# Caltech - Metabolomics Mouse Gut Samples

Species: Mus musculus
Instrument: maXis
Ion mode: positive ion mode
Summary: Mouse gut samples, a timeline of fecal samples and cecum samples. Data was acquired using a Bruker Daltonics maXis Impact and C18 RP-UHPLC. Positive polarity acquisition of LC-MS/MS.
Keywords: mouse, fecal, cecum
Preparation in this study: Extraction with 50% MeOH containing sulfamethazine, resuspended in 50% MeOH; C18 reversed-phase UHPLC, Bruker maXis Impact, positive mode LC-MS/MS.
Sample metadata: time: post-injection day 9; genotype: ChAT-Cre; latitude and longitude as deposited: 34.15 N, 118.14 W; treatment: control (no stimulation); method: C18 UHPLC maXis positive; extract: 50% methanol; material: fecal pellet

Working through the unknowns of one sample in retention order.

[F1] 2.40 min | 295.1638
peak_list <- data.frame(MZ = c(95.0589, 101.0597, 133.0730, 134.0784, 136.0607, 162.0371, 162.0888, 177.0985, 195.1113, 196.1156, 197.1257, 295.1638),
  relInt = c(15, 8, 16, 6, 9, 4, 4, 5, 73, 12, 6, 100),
  ann = c("C5H7N2+", "C5H9O2+", NA, NA, NA, NA, "C10H12NO+", NA, "C10H15N2O2+", NA, "C10H17N2O2+", "C15H23N2O4+ precursor"))
Annotation?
Best ion formula, uncertain: C15H23N2O4+.

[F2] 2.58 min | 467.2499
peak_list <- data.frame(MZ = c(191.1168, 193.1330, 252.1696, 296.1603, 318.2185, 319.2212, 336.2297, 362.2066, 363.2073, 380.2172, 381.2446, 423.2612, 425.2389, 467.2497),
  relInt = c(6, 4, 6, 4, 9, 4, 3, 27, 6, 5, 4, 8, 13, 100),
  ann = c("C11H15N2O+", "C11H17N2O+", "C13H22N3O2+", NA, NA, NA, NA, "C19H28N3O4+", NA, NA, "C19H33N4O4+", NA, "C20H33N4O6+", "C22H35N4O7+ precursor"))
Best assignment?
Best ion formula, uncertain: C22H35N4O7+.
Ranked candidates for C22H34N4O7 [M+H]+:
  CC(=O)NC(CCCCN=c1ccn(CCCCC(NC(C)=O)C(=O)O)c(C)c1O)C(=O)O (0.23)
  something else (0.77)

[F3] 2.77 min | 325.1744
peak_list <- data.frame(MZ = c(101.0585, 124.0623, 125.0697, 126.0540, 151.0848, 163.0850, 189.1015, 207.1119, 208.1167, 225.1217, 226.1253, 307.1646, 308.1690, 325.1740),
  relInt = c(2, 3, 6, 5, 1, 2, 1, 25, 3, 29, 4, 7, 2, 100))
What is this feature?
Tentative formulas, best first: C16H25N2O5+ (score 0.89, explains 94%). If right, neutral C16H24N2O5, [M+H]+. If C16H25N2O5+: fragments: 307.1646 C16H23N2O4+, 225.1217 C11H17N2O3+, 207.1119 C11H15N2O2+, 189.1015 C11H13N2O+, 163.0850 C9H11N2O+, 151.0848 C8H11N2O+, 126.0540 C6H8NO2+, 125.0697 C6H9N2O+, 101.0585 C5H9O2+.

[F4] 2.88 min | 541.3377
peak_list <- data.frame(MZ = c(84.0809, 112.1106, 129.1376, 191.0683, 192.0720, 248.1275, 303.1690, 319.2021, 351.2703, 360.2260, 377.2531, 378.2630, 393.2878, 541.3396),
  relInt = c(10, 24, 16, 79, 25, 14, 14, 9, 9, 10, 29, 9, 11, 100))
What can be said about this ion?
Tentative formulas, best first: C30H45N4O5+ (score 0.38, explains 93%); C27H49N4O5S+ (score 0.11, explains 96%). Small ions: 129.1376 C7H17N2+, 112.1106 C7H14N+, 84.0809 C5H10N+.

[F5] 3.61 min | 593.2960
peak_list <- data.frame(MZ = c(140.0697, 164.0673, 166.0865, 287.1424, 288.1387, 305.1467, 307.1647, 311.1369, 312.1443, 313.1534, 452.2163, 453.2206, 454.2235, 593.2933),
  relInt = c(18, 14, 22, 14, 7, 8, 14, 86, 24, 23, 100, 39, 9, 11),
  ann = c("C7H10NO2+", NA, NA, "C21H19O+", NA, "C16H21N2O4+", NA, "C18H19N2O3+", NA, NA, NA, NA, NA, "C32H41N4O7+ precursor"))
What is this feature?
C32H41N4O7+; most likely C32H40N4O7 as [M+H]+. No structure assigned. Class: Tetrapyrroles and derivatives.

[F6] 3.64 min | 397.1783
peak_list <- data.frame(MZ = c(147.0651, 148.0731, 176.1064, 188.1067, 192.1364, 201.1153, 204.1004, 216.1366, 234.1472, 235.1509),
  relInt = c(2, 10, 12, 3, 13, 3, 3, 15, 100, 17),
  ann = c(NA, "C9H10NO+", "C11H14NO+", NA, "C12H18NO+", NA, NA, "C14H18NO+", "C14H20NO2+", NA))
Identity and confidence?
Best ion formula, uncertain: C19H29N2O5S+.

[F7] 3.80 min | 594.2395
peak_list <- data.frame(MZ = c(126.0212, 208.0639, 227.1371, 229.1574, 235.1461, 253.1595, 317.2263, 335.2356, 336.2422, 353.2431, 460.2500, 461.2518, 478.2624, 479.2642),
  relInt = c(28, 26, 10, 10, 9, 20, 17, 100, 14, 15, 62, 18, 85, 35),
  ann = c("C2H8NO3S+", NA, NA, "C16H21O+", "C18H19+", "C15H25OS+", NA, NA, NA, "C24H33O2+", NA, NA, NA, NA))
Annotation?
C26H44NO10S2+; most likely C26H43NO10S2 as [M+H]+. No structure assigned. Class: Steroids and steroid derivatives.
Ranked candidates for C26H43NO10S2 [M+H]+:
  CC(CCC(=O)NCCS(=O)(=O)O)C1CCC2C3C(=O)CC4CC(OS(=O)(=O)O)CCC4(C)C3CC(O)C12C (in silico) (0.04)
  CC(CCC(=O)NCCS(=O)(=O)O)C1CCC2C3C(OS(=O)(=O)O)CC4CC(=O)CCC4(C)C3CC(O)C12C (in silico) (0.03)
  CC(CCC(=O)NCCS(=O)(=O)O)C1CCC2C3C(O)CC4CC(=O)CCC4(C)C3CC(OS(=O)(=O)O)C12C (in silico) (0.03)
  something else (0.90)

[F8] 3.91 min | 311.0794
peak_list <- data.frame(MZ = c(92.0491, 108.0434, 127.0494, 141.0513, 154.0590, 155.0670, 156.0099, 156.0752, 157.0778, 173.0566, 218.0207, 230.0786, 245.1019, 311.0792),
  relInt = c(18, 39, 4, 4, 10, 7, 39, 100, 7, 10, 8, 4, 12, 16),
  ann = c("C6H6N+", "C6H6NO+", NA, NA, "C6H8N3O2+", NA, "C6H6NO2S+", "C6H10N3O2+", NA, NA, "C6H8N3O4S+", NA, "C12H13N4O2+", "C12H15N4O4S+ precursor"))
Annotation?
Likely Sulfadimethoxine, COc1cc(NS(=O)(=O)c2ccc(N)cc2)nc(OC)n1 (C12H14N4O4S, [M+H]+). Class: Benzene and substituted derivatives.
Ranked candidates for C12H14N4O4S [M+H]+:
  Sulfadimethoxine, COc1cc(NS(=O)(=O)c2ccc(N)cc2)nc(OC)n1 (0.79)
  sulphamoprine, COc1cc(OC)nc(NS(=O)(=O)c2ccc(N)cc2)n1 (0.09)
  Sulfadoxine, COc1ncnc(NS(=O)(=O)c2ccc(N)cc2)c1OC (0.05)
  something else (0.07)

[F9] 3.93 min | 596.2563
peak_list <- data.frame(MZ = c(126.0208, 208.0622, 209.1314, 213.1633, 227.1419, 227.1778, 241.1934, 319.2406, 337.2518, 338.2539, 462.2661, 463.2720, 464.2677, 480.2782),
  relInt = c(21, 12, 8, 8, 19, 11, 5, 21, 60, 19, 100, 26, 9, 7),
  ann = c("C2H8NO3S+", "C7H14NO4S+", "C16H17+", "C16H21+", "C16H19O+", "C17H23+", "C18H25+", NA, NA, NA, NA, NA, NA, NA))
Identity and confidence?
[M+H]+ of C26H45NO10S2; a weak lead is 3-Sulfocholyltaurine, CC(CCC(=O)NCCS(=O)(=O)O)C1CCC2C3C(O)CC4CC(OS(=O)(=O)O)CCC4(C)C3CC(O)C12C or something close to it. Class: Steroids and steroid derivatives.
Ranked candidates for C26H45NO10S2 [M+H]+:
  3-Sulfocholyltaurine, CC(CCC(=O)NCCS(=O)(=O)O)C1CCC2C3C(O)CC4CC(OS(=O)(=O)O)CCC4(C)C3CC(O)C12C (0.40)
  CC(CCC(=O)NCCS(=O)(=O)O)C1CCC2C3C(OS(=O)(=O)O)CC4CC(O)CCC4(C)C3CC(O)C12C (0.13)
  CC(CCC(=O)NCCS(=O)(=O)O)C1CCC2C3C(OS(=O)(=O)O)C(O)C4CC(O)CCC4(C)C3CCC12C (0.06)
  something else (0.41)

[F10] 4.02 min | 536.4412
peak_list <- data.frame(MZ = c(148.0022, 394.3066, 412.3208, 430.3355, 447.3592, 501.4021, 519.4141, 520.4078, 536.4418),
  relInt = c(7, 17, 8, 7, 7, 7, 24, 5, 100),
  ann = c(NA, NA, NA, NA, NA, "C31H53N2O3+", "C31H55N2O4+", "C30H54N3O4+", "C31H58N3O4+ precursor"))
Identity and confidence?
C31H58N3O4+; most likely C31H57N3O4 as [M+H]+. No structure assigned. Class: Steroids and steroid derivatives.
Ranked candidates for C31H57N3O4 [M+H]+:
  CC(CCC(=O)NCCCCNCCCN)C1CCC2C3C(O)CC4CC(O)CCC4(C)C3CC(O)C12C (in silico) (0.13)
  CC(CCC(=O)NCCCNCCCCN)C1CCC2C3C(O)C(O)C4CC(O)CCC4(C)C3CCC12C (in silico) (0.06)
  something else (0.81)

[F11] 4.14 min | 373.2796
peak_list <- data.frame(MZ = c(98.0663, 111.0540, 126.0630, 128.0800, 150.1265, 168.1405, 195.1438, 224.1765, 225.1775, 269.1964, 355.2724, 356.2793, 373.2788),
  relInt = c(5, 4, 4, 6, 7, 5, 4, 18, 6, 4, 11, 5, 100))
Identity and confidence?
Small ions: 150.1265 C10H16N+, 111.0540 C5H7N2O+.

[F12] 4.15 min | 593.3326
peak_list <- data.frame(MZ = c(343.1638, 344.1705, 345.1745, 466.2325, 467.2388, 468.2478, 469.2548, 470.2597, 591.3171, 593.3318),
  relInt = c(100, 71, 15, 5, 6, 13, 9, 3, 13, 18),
  ann = c(NA, NA, NA, NA, "C28H35O6+", NA, "C28H37O6+", NA, NA, "C33H45N4O6+ precursor"))
What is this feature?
C33H45N4O6+; most likely C33H44N4O6 as [M+H]+. No structure assigned. Class: Tetrapyrroles and derivatives.
Ranked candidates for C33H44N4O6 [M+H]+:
  CCC1=C(C)C(=O)NC1CC1=NC(=Cc2[nH]c(CC3NC(=O)C(CC)C3C)c(C)c2CCC(=O)O)C(CCC(=O)O)=C1C (in silico) (0.12)
  CCC=C(C)C(Cc1[nH]c(C=C2N=C(CC3NC(=O)C(C)=C3CC)C(C)=C2CCC(=O)O)c(CCC(=O)O)c1C)NC=O (0.04)
  something else (0.84)

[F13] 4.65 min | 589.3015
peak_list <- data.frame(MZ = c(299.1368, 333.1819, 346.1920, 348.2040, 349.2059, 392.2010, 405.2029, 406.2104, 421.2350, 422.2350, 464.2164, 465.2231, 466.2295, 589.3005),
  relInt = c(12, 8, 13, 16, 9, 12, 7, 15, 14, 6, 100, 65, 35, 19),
  ann = c("C17H19N2O3+", "C23H25O2+", "C15H28N3O6+", "C22H26N3O+", "C14H29N4O6+", "C21H30NO6+", "C26H29O4+", NA, NA, NA, NA, "C28H33O6+", "C26H32N3O5+", "C33H41N4O6+ precursor"))
What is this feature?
C33H41N4O6+; most likely C33H40N4O6 as [M+H]+. No structure assigned. Class: Tetrapyrroles and derivatives.
Ranked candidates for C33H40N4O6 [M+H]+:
  CC=C1C(=CC2=NC(=Cc3[nH]c(CC4NC(=O)C(CC)=C4C)c(C)c3CCC(=O)O)C(CCC(=O)O)=C2C)NC(=O)C1C (in silico) (0.13)
  something else (0.87)

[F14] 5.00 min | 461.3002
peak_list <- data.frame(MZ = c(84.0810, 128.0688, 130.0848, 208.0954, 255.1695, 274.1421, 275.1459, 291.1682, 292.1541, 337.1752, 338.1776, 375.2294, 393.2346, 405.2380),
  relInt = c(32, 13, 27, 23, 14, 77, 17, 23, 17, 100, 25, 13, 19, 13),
  ann = c("C5H10N+", "C6H10NO2+", "C6H12NO2+", "C11H14NO3+", "C13H23N2O3+", "C16H20NO3+", NA, "C16H23N2O3+", "C16H22NO4+", "C17H25N2O5+", NA, NA, "C21H33N2O5+", "C22H33N2O5+"))
Annotation?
C26H41N2O5+; most likely C26H40N2O5 as [M+H]+. No structure assigned. A better scan would help confirm this.

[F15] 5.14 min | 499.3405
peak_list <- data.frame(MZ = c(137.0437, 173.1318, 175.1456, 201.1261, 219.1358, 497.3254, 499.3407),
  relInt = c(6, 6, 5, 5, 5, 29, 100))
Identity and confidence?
Best ion formula, uncertain: C31H47O5+.
